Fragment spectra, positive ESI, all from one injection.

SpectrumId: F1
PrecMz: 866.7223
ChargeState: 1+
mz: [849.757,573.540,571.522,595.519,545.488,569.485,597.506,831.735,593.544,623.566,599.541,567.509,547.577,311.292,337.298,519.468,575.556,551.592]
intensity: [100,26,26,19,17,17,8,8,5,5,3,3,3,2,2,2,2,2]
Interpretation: Composition C55H96NO6+; not identified further. A better scan would help confirm this. Retention time: 26.0 min.

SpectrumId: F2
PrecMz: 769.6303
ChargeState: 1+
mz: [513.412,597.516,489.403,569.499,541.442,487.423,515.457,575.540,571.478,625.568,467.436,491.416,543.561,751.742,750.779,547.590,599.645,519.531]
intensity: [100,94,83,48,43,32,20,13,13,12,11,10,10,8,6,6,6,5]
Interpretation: Composition C47H86NaO6+; not identified further. A better scan would help confirm this. Retention time: 26.0 min.

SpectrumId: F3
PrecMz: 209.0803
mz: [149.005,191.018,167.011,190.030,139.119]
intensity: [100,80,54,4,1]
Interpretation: Tentative composition C11H13O4+. A better scan would help confirm this. Some main peaks are unassigned, so the spectrum may be mixed. Retention time: 26.2 min.

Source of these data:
Acquired on: LTQ Velos ETD
Method: LC-MS/MS lipidomics positive mode
Run type: pooled QC
Dataset: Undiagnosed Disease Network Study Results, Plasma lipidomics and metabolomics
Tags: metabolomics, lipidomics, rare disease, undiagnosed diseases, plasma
